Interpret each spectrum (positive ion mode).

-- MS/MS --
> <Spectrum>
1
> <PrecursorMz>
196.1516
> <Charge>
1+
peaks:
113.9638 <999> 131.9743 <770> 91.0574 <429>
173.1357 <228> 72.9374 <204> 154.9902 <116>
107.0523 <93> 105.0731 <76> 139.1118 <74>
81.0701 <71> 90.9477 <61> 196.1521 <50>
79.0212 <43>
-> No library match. No confident formula. RT = 152 s

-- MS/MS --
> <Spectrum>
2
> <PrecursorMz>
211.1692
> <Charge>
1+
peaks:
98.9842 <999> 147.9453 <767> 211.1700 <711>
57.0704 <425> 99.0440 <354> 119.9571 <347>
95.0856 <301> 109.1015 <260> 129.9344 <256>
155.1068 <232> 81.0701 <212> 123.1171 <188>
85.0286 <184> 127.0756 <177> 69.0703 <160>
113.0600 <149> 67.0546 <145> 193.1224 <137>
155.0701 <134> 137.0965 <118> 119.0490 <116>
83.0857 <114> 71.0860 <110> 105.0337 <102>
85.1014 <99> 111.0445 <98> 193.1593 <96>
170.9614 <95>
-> Composition C13H23O2+; not identified further. Confidence 0.97. RT = 153 s.
Ranked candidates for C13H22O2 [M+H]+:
1,5-Dimethyl-1-vinylhex-4-enyl propionate, C=CC(C)(CCC=C(C)C)OC(=O)CC (0.30)
Bornyl propanoate, CCC(=O)OC1CC2CCC1(C)C2(C)C (0.18)
5-methyl-3-(5-methylheptyl)furan-2(5H)-one, CCC(C)CCCCC1=CC(C)OC1=O (0.04)
something else (0.48)

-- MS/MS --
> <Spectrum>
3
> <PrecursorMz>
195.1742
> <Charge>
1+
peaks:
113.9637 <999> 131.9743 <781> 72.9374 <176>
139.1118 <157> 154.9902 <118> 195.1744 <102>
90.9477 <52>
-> Best ion formula, uncertain: C13H23O+. The call may need more than this one scan. Much of the strong signal is not assigned to this ion. RT = 154 s

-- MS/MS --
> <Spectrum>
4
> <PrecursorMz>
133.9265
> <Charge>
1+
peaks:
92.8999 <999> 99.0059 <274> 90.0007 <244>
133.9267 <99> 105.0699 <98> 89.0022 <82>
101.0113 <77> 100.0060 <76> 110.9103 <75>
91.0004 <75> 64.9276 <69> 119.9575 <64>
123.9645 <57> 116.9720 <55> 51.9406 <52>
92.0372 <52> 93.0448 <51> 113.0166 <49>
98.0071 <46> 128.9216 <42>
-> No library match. No confident formula. RT = 154 s

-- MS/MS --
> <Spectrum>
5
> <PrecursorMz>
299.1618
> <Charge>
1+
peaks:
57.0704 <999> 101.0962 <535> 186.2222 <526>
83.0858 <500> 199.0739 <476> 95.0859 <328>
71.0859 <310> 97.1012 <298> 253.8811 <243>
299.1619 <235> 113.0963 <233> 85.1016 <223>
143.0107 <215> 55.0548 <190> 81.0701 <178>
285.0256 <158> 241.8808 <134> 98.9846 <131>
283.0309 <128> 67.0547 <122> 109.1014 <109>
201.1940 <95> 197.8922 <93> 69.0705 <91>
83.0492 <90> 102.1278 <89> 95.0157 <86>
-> Likely Bis(2-butoxyethyl) hydrogen phosphate, CCCCOCCOP(=O)(O)OCCOCCCC (C12H27O6P, [M+H]+). Class: Organic phosphoric acids and derivatives. Confidence 0.75. RT = 155 s.
Ranked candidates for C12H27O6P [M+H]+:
Bis(2-butoxyethyl) hydrogen phosphate, CCCCOCCOP(=O)(O)OCCOCCCC (0.75)
bis[2-(2-methylpropoxy)ethyl] hydrogen phosphate, CC(C)COCCOP(=O)(O)OCCOCC(C)C (0.05)
something else (0.20)

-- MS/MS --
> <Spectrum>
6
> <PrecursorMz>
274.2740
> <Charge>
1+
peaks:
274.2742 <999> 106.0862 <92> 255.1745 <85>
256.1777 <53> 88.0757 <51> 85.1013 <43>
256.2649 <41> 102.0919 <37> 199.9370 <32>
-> Tentatively Lauryldiethanolamine, CCCCCCCCCCCCN(CCO)CCO or a related isomer (C16H35NO2, [M+H]+). Confidence 0.61. RT = 158 s.
Ranked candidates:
Lauryldiethanolamine, CCCCCCCCCCCCN(CCO)CCO as [M+H]+ (0.61)
Palmitic acid, CCCCCCCCCCCCCCCC(=O)O as [M+NH4]+ (0.18)
Methyl pentadecanoate, CCCCCCCCCCCCCCC(=O)OC as [M+NH4]+ (0.03)
something else (0.18)

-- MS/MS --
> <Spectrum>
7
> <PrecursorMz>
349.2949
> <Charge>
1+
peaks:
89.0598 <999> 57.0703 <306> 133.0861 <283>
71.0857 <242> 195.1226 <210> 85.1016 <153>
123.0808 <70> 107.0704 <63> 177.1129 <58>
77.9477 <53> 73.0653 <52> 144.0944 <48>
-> Likely 2-[2-[2-(2-undecoxyethoxy)ethoxy]ethoxy]ethanol, CCCCCCCCCCCOCCOCCOCCOCCO or a close isomer (C19H40O5, [M+H]+). Class: Organooxygen compounds. Confidence 0.71. RT = 159 s.
Ranked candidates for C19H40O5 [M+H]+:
2-[2-[2-(2-undecoxyethoxy)ethoxy]ethoxy]ethanol, CCCCCCCCCCCOCCOCCOCCOCCO (0.71)
something else (0.29)

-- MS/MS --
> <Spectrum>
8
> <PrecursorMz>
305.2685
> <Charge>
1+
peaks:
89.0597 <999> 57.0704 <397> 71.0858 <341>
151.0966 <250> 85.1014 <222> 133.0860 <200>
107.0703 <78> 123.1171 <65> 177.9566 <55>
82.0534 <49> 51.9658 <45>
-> Likely 2-[2-(2-undecoxyethoxy)ethoxy]ethanol, CCCCCCCCCCCOCCOCCOCCO or a close isomer (C17H36O4, [M+H]+). Class: Organooxygen compounds. Confidence 0.71. RT = 159 s.
Ranked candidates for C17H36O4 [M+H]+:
2-[2-(2-undecoxyethoxy)ethoxy]ethanol, CCCCCCCCCCCOCCOCCOCCO (0.71)
2-[2-[2-(2-methyldecoxy)ethoxy]ethoxy]ethanol, CCCCCCCCC(C)COCCOCCOCCO (0.04)
something else (0.25)

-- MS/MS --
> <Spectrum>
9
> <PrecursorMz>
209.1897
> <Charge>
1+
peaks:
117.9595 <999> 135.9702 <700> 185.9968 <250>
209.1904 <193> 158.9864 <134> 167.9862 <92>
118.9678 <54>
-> Best ion formula, uncertain: C14H25O+. The call may need more than this one scan. Much of the strong signal is not assigned to this ion. RT = 160 s

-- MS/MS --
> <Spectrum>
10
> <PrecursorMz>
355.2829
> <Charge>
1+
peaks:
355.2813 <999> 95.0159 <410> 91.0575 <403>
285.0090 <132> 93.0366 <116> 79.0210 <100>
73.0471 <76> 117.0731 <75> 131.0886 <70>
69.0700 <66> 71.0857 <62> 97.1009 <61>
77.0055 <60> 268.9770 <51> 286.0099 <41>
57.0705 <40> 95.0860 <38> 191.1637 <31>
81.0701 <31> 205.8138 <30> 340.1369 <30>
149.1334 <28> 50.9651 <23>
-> Composition C19H40NaO4+; not identified further. This ion alone may not settle the call. Much of the strong signal is not assigned to this ion. RT = 162 s

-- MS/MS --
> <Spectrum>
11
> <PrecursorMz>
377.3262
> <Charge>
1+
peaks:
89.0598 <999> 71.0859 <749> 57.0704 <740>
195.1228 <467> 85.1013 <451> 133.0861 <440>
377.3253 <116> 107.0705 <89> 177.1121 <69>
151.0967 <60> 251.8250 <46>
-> Tentatively 2-[2-[2-(2-tridecoxyethoxy)ethoxy]ethoxy]ethanol, CCCCCCCCCCCCCOCCOCCOCCOCCO or a related isomer (C21H44O5, [M+H]+). Class: Organooxygen compounds. Confidence 0.58. RT = 162 s.
Ranked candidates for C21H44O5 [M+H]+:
2-[2-[2-(2-tridecoxyethoxy)ethoxy]ethoxy]ethanol, CCCCCCCCCCCCCOCCOCCOCCOCCO (0.58)
something else (0.42)

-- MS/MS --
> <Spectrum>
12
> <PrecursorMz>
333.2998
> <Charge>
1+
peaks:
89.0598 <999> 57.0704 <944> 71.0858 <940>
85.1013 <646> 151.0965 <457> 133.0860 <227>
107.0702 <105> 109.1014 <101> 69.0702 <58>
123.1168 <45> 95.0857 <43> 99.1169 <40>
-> Tentatively 2-[2-(2-tridecoxyethoxy)ethoxy]ethanol, CCCCCCCCCCCCCOCCOCCOCCO or a related isomer (C19H40O4, [M+H]+). Class: Organooxygen compounds. Confidence 0.64. RT = 162 s.
Ranked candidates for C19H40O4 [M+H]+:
2-[2-(2-tridecoxyethoxy)ethoxy]ethanol, CCCCCCCCCCCCCOCCOCCOCCO (0.64)
2-[2-[2-(11-methyldodecoxy)ethoxy]ethoxy]ethanol, CC(C)CCCCCCCCCCOCCOCCOCCO (0.04)
something else (0.32)

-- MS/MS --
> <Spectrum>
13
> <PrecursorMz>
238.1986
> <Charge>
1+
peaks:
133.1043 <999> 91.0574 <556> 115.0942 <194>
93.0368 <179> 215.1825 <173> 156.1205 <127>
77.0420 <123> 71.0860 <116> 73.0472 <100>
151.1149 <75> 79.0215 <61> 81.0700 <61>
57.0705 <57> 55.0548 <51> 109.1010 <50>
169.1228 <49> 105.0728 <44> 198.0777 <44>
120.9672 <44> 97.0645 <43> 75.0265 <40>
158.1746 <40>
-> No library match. No confident formula. RT = 163 s

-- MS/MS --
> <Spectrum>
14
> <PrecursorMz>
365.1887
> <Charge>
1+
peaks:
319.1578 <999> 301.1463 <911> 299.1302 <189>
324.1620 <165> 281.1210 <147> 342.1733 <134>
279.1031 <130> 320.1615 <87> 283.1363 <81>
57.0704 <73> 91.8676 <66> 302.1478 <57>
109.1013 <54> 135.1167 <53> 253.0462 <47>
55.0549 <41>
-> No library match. No confident formula. By mass alone: 135.1167 C10H15+, 109.1013 C8H13+, 57.0704 C4H9+. RT = 164 s

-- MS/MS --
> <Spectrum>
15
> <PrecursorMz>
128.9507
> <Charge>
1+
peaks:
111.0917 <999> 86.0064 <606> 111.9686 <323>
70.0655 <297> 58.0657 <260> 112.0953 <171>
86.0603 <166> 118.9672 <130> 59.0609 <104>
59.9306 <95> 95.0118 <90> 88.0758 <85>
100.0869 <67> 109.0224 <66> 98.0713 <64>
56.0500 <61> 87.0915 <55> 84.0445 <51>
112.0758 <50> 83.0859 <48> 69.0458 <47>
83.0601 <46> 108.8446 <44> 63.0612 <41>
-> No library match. No confident formula. RT = 166 s

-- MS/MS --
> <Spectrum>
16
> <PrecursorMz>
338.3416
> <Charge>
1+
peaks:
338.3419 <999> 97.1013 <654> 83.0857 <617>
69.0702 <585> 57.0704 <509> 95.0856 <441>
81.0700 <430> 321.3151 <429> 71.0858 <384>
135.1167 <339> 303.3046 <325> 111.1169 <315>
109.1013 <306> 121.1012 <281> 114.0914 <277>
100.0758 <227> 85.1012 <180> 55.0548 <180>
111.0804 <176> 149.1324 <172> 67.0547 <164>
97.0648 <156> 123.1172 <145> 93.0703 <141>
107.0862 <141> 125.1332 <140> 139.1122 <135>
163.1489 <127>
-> Ion C22H44NO+, likely [M+H]+ of C22H43NO; structure open. Class: Fatty Acyls. Confidence 0.95. RT = 167 s

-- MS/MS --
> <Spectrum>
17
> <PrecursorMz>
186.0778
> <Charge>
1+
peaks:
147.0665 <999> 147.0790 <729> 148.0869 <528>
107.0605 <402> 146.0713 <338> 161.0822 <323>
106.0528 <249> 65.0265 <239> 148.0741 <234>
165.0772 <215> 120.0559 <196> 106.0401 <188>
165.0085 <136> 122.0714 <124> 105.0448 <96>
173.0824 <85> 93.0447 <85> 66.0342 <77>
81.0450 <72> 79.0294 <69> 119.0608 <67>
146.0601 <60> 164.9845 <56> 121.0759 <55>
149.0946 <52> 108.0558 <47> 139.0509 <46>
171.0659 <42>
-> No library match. No confident formula. By mass alone: 122.0714 C6H8N3+, 107.0605 C6H7N2+, 106.0401 C5H4N3+, 105.0448 C6H5N2+, 93.0447 C5H5N2+, 81.0450 C4H5N2+, 79.0294 C4H3N2+, 66.0342 C4H4N+. RT = 168 s

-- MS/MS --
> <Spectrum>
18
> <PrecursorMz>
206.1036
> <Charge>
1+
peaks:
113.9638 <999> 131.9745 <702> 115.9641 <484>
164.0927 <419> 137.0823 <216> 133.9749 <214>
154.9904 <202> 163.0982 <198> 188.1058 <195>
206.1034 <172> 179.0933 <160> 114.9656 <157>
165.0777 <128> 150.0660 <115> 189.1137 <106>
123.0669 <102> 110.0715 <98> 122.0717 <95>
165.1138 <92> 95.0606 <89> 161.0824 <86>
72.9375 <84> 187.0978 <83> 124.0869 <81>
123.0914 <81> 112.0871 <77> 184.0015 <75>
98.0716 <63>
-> Best ion formula, uncertain: C9H12N5O+. This ion alone may not settle the call. Much of the strong signal is not assigned to this ion. RT = 170 s

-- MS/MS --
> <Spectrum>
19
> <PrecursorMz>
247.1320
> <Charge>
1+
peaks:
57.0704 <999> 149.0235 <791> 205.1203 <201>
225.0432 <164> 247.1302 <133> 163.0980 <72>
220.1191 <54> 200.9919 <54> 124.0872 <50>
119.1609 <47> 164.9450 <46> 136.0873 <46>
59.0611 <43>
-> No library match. Ranked ion formulas (unconfirmed): C15H19O3+ (score 0.35, explains 38%). Neutral losses: C2H2O to 205.1203. By mass alone: 163.0980 C8H11N4+, 57.0704 C4H9+. RT = 171 s

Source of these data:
Mass spectrometer: Q Exactive
Run type: blank
Study: Cheese culture extracts 20190516
